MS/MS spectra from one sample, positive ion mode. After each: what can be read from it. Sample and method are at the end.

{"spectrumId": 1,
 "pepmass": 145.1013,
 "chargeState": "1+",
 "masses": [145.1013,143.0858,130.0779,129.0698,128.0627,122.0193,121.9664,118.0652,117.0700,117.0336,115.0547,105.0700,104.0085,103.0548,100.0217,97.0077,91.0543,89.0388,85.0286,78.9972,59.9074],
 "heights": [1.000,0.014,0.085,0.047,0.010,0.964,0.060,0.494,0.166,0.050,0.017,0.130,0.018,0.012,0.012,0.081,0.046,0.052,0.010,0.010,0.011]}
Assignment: The ion is C11H13+. This scan alone may not settle the call. It comes off at 3.0 min.

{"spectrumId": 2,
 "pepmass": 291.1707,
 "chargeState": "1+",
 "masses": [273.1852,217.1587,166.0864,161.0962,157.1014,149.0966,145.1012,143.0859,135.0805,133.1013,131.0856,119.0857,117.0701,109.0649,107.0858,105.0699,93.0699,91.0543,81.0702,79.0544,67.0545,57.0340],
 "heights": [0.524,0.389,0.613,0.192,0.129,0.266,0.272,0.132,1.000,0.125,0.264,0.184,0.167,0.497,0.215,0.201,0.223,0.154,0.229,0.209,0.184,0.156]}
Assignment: Tentative composition C16H23N2O3+. Confidence 0.54. It comes off at 3.0 min.
Peak formulas, by exact mass: 57.0340: C3H5O+ | 67.0545: C5H7+ | 79.0544: C6H7+ | 81.0702: C6H9+ | 91.0543: C7H7+ | 93.0699: C7H9+ | 105.0699: C8H9+ | 107.0858: C8H11+ | 109.0649: C7H9O+ | 117.0701: C9H9+ | 119.0857: C9H11+ | 131.0856: C10H11+ | 133.1013: C10H13+ | 135.0805: C9H11O+ | 143.0859: C11H11+ | 145.1012: C11H13+ | 149.0966: C10H13O+ | 157.1014: C12H13+ | 161.0962: C11H13O+ | 166.0864: C9H12NO2+ | 217.1587: C15H21O+ loss of CH2N2O2

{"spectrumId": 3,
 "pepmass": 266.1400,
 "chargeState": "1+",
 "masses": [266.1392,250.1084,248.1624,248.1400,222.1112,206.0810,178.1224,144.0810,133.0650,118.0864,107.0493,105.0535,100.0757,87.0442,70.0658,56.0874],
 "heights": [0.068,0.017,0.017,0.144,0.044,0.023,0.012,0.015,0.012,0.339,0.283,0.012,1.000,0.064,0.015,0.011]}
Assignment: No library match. No confident formula. Fragments with one fitting formula: 118.0864 C5H12NO2+, 107.0493 C7H7O+, 100.0757 C5H10NO+, 87.0442 C4H7O2+. It comes off at 2.8 min.

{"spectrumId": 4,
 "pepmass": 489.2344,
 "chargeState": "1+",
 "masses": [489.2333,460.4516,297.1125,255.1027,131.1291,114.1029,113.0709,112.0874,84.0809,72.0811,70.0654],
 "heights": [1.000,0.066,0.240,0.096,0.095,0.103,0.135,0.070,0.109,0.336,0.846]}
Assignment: Likely formula C24H32N4O7 ([M+H]+, ion C24H33N4O7+). This scan alone may not settle the call. Confidence 0.76. It comes off at 2.8 min.
Peak formulas, by exact mass: 70.0654: C4H8N+ | 72.0811: C4H10N+ | 84.0809: C5H10N+ | 112.0874: C5H10N3+ | 113.0709: C5H9N2O+ | 114.1029: C5H12N3+ | 131.1291: C5H15N4+ | 297.1125: C18H17O4+ | 489.2333: precursor

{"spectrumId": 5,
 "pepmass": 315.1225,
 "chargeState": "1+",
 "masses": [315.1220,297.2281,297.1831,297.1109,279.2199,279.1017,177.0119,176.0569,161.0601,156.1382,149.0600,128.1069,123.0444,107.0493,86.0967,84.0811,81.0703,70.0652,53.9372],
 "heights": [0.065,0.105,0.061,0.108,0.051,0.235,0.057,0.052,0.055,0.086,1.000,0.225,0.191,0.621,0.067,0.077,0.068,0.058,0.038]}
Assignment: Likely formula C18H18O5 ([M+H]+, ion C18H19O5+). Confidence 0.94. It comes off at 3.0 min.
Ranked candidates for C18H18O5 [M+H]+: 4-Hydroxyenterolactone, O=C1OCC(Cc2cccc(O)c2)C1Cc1ccc(O)c(O)c1, p=0.23 | 4'-Hydroxyenterolactone, O=C1OCC(Cc2ccc(O)c(O)c2)C1Cc1cccc(O)c1, p=0.20 | 5-Hydroxyenterolactone, O=C1OCC(Cc2cccc(O)c2)C1Cc1cc(O)cc(O)c1, p=0.06 | 2'-Hydroxyenterolactone, O=C1OCC(Cc2cccc(O)c2O)C1Cc1cccc(O)c1, p=0.05 | not listed, p=0.46
Peak formulas, by exact mass: 81.0703: C6H9+ | 107.0493: C7H7O+ | 123.0444: C7H7O2+ | 149.0600: C9H9O2+ | 161.0601: C10H9O2+ | 279.1017: C18H15O3+ loss of 2 H2O | 315.1220: precursor

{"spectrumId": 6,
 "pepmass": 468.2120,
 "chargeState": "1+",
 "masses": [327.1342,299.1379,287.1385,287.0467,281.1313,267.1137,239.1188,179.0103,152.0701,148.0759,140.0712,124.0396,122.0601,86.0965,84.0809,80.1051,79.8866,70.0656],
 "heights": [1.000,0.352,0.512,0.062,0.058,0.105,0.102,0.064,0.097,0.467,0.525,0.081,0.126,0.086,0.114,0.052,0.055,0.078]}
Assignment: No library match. Ranked ion formulas (unconfirmed): C25H30N3O6+ 0.74; C21H36NNaO7P+ 0.24. If right, neutral C25H29N3O6, [M+H]+. If C25H30N3O6+: main product ions: 327.1342 C18H19N2O4+, 299.1379 C17H19N2O3+, 287.1385 C16H19N2O3+, 267.1137 C16H15N2O2+, 239.1188 C15H15N2O+, 152.0701 C8H10NO2+, 148.0759 C9H10NO+, 140.0712 C7H10NO2+, 124.0396 C6H6NO2+, 122.0601 C7H8NO+, 86.0965 C5H12N+, 84.0809 C5H10N+, 70.0656 C4H8N+. It comes off at 2.9 min.

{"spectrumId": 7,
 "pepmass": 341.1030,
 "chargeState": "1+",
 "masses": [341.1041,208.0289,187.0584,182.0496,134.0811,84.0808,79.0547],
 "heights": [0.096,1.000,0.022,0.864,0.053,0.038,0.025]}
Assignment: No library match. No confident formula. Fragments with one fitting formula: 134.0811 C5H12NO3+. It comes off at 2.9 min.

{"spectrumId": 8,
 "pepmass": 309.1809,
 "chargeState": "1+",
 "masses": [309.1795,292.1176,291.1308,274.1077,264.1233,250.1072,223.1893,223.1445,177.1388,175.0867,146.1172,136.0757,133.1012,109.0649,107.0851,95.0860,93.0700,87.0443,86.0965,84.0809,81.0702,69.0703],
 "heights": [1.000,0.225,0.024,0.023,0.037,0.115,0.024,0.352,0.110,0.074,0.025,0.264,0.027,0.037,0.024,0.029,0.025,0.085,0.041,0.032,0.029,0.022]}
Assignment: Likely formula C16H24N2O4 ([M+H]+, ion C16H25N2O4+). Likely class: Carboxylic acids and derivatives. This scan alone may not settle the call. Confidence 0.89. It comes off at 2.9 min.
Ranked candidates for C16H24N2O4 [M+H]+: COC(=O)C(CC(C)C)NC(=O)C(N)Cc1ccc(O)cc1 (in silico), p=0.17 | not listed, p=0.83
Peak formulas, by exact mass: 69.0703: C5H9+ | 81.0702: C6H9+ | 84.0809: C5H10N+ | 86.0965: C5H12N+ | 87.0443: C4H7O2+ | 93.0700: C7H9+ | 95.0860: C7H11+ | 107.0851: C8H11+ | 109.0649: C7H9O+ | 133.1012: C10H13+ | 136.0757: C8H10NO+ | 146.1172: C7H16NO2+ | 175.0867: C10H11N2O+ | 177.1388: C11H17N2+ | 223.1445: C12H19N2O2+ loss of C4H6O2 | 250.1072: C13H16NO4+ loss of C3H9N | 264.1233: C14H18NO4+ loss of C2H7N | 309.1795: precursor

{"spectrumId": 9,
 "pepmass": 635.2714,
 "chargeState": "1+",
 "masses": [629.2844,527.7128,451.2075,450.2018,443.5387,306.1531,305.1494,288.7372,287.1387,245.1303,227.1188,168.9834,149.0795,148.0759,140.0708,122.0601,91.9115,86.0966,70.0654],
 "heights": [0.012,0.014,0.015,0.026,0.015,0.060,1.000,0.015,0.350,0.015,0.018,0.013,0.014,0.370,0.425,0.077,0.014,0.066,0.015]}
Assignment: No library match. No confident formula. Fragments with one fitting formula: 140.0708 C7H10NO2+, 122.0601 C7H8NO+, 86.0966 C5H12N+. It comes off at 3.0 min.

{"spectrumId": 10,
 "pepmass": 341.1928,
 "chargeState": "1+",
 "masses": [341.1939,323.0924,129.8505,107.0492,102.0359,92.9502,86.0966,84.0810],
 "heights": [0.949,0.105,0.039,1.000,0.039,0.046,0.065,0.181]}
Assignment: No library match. No confident formula. Fragments with one fitting formula: 107.0492 C7H7O+, 86.0966 C5H12N+, 84.0810 C5H10N+. Often a marker: 84.0810 (lysine or pipecolate immonium); isomers are possible. It comes off at 2.8 min.

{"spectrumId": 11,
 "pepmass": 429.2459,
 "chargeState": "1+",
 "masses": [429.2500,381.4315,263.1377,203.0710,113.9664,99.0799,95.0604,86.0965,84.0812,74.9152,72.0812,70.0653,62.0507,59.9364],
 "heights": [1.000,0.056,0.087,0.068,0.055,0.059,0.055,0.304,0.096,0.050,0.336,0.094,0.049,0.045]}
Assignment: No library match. No confident formula. Fragments with one fitting formula: 95.0604 C5H7N2+, 86.0965 C5H12N+, 84.0812 C5H10N+, 72.0812 C4H10N+, 70.0653 C4H8N+. Often a marker: 86.0965 (leucine or isoleucine immonium), 84.0812 (lysine or pipecolate immonium), 70.0653 (proline immonium); isomers are possible. It comes off at 2.9 min.

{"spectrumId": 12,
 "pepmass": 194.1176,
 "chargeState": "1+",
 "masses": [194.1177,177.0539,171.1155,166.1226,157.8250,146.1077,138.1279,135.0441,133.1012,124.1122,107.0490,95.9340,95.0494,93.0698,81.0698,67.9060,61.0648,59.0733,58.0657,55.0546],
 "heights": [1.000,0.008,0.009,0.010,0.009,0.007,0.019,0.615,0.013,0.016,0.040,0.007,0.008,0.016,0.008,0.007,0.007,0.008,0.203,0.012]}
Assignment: Tentatively (4-carboxyphenyl)methyl-trimethylazanium, C[N+](C)(C)Cc1ccc(C(=O)O)cc1 (C11H16NO2, [M]+). Confidence 0.57. It comes off at 3.0 min.
Ranked candidates for C11H16NO2 [M]+: (4-carboxyphenyl)methyl-trimethylazanium, C[N+](C)(C)Cc1ccc(C(=O)O)cc1, p=0.57 | (3-carboxyphenyl)methyl-trimethylazanium, C[N+](C)(C)Cc1cccc(C(=O)O)c1, p=0.06 | not listed, p=0.37
Peak formulas, by exact mass: 58.0657: C3H8N+ | 107.0490: C7H7O+ loss of C4H9NO | 135.0441: C8H7O2+ loss of C3H9N | 194.1177: precursor

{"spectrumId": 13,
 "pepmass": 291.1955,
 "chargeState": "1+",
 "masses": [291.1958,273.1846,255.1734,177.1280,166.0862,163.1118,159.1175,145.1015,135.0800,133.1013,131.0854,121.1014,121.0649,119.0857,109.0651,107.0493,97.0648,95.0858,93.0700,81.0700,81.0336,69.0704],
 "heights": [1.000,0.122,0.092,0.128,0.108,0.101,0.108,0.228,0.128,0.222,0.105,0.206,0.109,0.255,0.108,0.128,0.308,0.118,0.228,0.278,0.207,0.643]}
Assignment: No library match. No confident formula. Losses from the precursor: H2O to 273.1846. Fragments with one fitting formula: 163.1118 C11H15O+, 159.1175 C12H15+, 145.1015 C11H13+, 133.1013 C10H13+, 131.0854 C10H11+, 121.1014 C9H13+, 121.0649 C8H9O+, 119.0857 C9H11+, 109.0651 C7H9O+, 107.0493 C7H7O+, 97.0648 C6H9O+, 95.0858 C7H11+, 93.0700 C7H9+, 81.0700 C6H9+, 81.0336 C5H5O+, 69.0704 C5H9+. It comes off at 2.9 min.

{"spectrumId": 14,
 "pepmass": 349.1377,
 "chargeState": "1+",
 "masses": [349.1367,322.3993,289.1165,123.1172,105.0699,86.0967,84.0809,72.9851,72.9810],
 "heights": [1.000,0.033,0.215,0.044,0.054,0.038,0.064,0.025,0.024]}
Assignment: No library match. No confident formula. Losses from the precursor: C2H4O2 to 289.1165. Fragments with one fitting formula: 123.1172 C9H15+, 105.0699 C8H9+, 86.0967 C5H12N+, 84.0809 C5H10N+. Often a marker: 86.0967 (leucine or isoleucine immonium), 84.0809 (lysine or pipecolate immonium); isomers are possible. It comes off at 2.8 min.

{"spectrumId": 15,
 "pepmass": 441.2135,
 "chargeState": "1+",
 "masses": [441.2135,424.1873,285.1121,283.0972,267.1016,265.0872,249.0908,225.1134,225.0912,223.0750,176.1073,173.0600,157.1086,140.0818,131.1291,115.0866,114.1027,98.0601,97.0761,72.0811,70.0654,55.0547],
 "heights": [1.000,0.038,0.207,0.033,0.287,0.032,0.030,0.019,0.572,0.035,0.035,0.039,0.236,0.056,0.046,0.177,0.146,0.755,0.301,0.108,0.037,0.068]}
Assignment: Likely formula C23H28N4O5 ([M+H]+, ion C23H29N4O5+). Confidence 0.76. It comes off at 3.0 min.
Ranked candidates for C23H28N4O5 [M+H]+: N=C(N)NCCCCNC(=O)C1c2cc(CCC(=O)O)ccc2OC1c1ccc(O)cc1 (in silico), p=0.13 | N=C(N)NCCCCNC(=O)C1C(c2ccc(O)cc2)C(C(=O)O)C1c1ccc(O)cc1 (in silico), p=0.03 | not listed, p=0.84
Peak formulas, by exact mass: 55.0547: C4H7+ | 70.0654: C4H8N+ | 72.0811: C4H10N+ | 97.0761: C5H9N2+ | 98.0601: C5H8NO+ | 114.1027: C5H12N3+ | 115.0866: C5H11N2O+ | 131.1291: C5H15N4+ | 140.0818: C6H10N3O+ | 157.1086: C6H13N4O+ | 173.0600: C11H9O2+ | 176.1073: C11H14NO+ | 223.0750: C15H11O2+ | 225.0912: C15H13O2+ | 249.0908: C17H13O2+ | 267.1016: C17H15O3+ | 283.0972: C17H15O4+ | 285.1121: C17H17O4+ | 424.1873: C23H26N3O5+ loss of NH3 | 441.2135: precursor

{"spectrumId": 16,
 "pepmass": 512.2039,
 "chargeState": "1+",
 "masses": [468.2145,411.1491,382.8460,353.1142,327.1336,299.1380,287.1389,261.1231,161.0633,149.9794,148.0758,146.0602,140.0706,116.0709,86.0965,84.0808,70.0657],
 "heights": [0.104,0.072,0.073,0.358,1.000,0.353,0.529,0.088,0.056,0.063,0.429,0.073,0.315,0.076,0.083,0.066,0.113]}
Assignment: Tentative composition C26H30N3O8+. Confidence 0.75. It comes off at 2.9 min.
Peak formulas, by exact mass: 70.0657: C4H8N+ | 84.0808: C5H10N+ | 86.0965: C5H12N+ | 116.0709: C5H10NO2+ | 140.0706: C7H10NO2+ | 146.0602: C9H8NO+ | 148.0758: C9H10NO+ | 261.1231: C14H17N2O3+ | 287.1389: C16H19N2O3+ | 299.1380: C17H19N2O3+ | 327.1336: C18H19N2O4+ | 353.1142: C19H17N2O5+ | 468.2145: C25H30N3O6+ loss of CO2

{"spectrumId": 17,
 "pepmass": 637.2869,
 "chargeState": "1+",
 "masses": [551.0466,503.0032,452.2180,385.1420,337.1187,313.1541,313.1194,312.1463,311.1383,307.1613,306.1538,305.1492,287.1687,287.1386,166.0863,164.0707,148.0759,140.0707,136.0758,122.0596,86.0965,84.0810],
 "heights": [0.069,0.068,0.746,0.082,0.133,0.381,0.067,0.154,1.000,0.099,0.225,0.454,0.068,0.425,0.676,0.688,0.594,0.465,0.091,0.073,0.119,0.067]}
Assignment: Tentative composition C33H41N4O9+. Confidence 0.74. It comes off at 3.0 min.
Peak formulas, by exact mass: 84.0810: C5H10N+ | 86.0965: C5H12N+ | 122.0596: C7H8NO+ | 136.0758: C8H10NO+ | 140.0707: C7H10NO2+ | 148.0759: C9H10NO+ | 164.0707: C9H10NO2+ | 166.0863: C9H12NO2+ | 287.1386: C16H19N2O3+ | 305.1492: C16H21N2O4+ | 307.1613: C11H23N4O6+ | 311.1383: C18H19N2O3+ | 312.1463: C18H20N2O3+• | 313.1194: C17H17N2O4+ | 313.1541: C18H21N2O3+ | 337.1187: C19H17N2O4+ | 452.2180: C25H30N3O5+

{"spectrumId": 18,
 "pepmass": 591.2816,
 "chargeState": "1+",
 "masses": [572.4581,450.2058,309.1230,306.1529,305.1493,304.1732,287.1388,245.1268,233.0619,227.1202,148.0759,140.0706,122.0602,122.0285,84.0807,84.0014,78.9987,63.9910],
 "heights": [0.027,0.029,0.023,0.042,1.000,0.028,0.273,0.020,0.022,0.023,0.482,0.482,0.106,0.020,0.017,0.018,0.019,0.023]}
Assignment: Tentative composition C32H39N4O7+. Confidence 0.65. It comes off at 3.0 min.
Peak formulas, by exact mass: 122.0602: C7H8NO+ | 140.0706: C7H10NO2+ | 148.0759: C9H10NO+ | 287.1388: C16H19N2O3+ | 305.1493: C16H21N2O4+

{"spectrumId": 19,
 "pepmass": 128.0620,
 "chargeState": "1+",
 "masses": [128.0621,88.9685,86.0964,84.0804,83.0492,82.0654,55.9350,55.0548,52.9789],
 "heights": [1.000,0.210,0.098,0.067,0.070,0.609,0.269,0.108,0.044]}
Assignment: Likely inorganic or metal-containing ion. This scan alone may not settle the call. Confidence 0.78. It comes off at 3.0 min.

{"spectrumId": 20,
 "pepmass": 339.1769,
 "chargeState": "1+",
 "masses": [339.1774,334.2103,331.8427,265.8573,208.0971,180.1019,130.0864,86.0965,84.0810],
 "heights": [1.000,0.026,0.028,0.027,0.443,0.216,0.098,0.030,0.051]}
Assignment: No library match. No confident formula. Fragments with one fitting formula: 130.0864 C6H12NO2+, 86.0965 C5H12N+, 84.0810 C5H10N+. It comes off at 2.9 min.

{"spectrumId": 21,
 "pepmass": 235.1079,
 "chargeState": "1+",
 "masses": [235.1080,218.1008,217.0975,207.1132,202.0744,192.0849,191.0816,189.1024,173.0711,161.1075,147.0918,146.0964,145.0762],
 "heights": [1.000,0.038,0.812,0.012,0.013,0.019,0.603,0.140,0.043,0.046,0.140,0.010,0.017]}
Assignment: Tentatively 4-(2-hydroxyethyl)-6,7-dimethyl-1H-quinoxaline-2,3-dione, Cc1cc2[nH]c(=O)c(=O)n(CCO)c2cc1C (C12H14N2O3, [M+H]+). Confidence 0.56. It comes off at 2.9 min.
Ranked candidates for C12H14N2O3 [M+H]+: 4-(2-hydroxyethyl)-6,7-dimethyl-1H-quinoxaline-2,3-dione, Cc1cc2[nH]c(=O)c(=O)n(CCO)c2cc1C, p=0.56 | not listed, p=0.44
Peak formulas, by exact mass: 147.0918: C9H11N2+ loss of C3H4O3 | 161.1075: C10H13N2+ loss of C2H2O3 | 173.0711: C10H9N2O+ loss of C2H6O2 | 189.1024: C11H13N2O+ loss of CH2O2 | 191.0816: C10H11N2O2+ loss of C2H4O | 217.0975: C12H13N2O2+ loss of H2O | 235.1080: precursor

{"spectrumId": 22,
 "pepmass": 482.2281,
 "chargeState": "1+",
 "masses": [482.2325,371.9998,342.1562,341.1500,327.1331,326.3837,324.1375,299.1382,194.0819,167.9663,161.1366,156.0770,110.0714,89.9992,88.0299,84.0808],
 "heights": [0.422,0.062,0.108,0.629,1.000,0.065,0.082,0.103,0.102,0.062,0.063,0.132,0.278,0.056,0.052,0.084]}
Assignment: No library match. Ranked ion formulas (unconfirmed): C26H32N3O6+ 0.59. If right, neutral C26H31N3O6, [M+H]+. If C26H32N3O6+: fragment formulas: 341.1500 C19H21N2O4+, 327.1331 C18H19N2O4+, 324.1375 C23H18NO+, 299.1382 C17H19N2O3+, 194.0819 C10H12NO3+, 156.0770 C6H10N3O2+, 110.0714 C5H8N3+, 84.0808 C5H10N+. It comes off at 3.1 min.

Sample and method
Organism: Mus musculus
Mass spectrometer: Q Exactive
Treatment: vehicle (borate-buffered saline)
Time: day -1
Strain: C57BL/6N
Method: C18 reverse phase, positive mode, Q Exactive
Social defeat: SHC
Setting: normal light:dark cycle
Material: feces
Latitude and longitude as deposited: 40.10 N, 107.25 W
Study: ONR Primary - Stool
